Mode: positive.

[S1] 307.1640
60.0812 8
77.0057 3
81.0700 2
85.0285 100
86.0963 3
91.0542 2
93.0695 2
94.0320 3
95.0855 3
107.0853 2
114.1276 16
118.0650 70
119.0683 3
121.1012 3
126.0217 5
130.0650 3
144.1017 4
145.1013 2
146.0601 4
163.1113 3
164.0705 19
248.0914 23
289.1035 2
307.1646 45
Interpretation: Neutral losses: C3H9N to 248.0914. Fragments: 248.0914 C13H14NO4+, 164.0705 C9H10NO2+, 118.0650 C8H8N+, 85.0285 C4H5O2+. Ion formula probably C16H23N2O4+. Estimated probability 0.51. It comes off at 160 s.

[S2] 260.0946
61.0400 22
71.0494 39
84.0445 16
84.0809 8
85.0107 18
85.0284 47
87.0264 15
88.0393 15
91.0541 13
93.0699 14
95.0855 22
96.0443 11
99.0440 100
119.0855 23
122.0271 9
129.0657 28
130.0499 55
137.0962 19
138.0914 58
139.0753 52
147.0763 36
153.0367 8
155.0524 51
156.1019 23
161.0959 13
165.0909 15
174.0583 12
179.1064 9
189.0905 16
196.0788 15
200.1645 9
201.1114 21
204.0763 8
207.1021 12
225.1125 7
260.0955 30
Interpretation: Neutral losses: CH2O2 + H2O to 196.0788. Assigned ions: 155.0524 C8H11OS+, 139.0753 C8H11O2+, 138.0914 C8H12NO+, 130.0499 C5H8NO3+, 99.0440 C5H7O2+, 85.0284 C4H5O2+. Likely formula C11H17NO4S ([M+H]+, ion C11H18NO4S+). Estimated probability 0.82. It comes off at 162 s.

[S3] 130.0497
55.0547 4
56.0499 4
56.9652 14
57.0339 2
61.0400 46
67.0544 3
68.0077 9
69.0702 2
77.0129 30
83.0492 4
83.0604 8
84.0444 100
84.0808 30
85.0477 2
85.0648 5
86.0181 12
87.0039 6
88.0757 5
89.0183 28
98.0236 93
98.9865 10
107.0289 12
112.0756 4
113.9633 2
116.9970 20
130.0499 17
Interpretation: Neutral losses: CH4O to 98.0236, CH2O2 to 84.0444. Main product ions: 98.0236 C4H4NO2+, 84.0444 C4H6NO+, 56.0499 C3H6N+. Likely formula C5H7NO3 ([M+H]+, ion C5H8NO3+). It comes off at 162 s.

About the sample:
Sample origin: Homo sapiens
Instrument: Q Exactive
Sample metadata: method: C18 RP-UHPLC, positive mode, Q Exactive; clinical group: no diabetes, overweight; material: urine
Project: IIN - Seed Urine Data
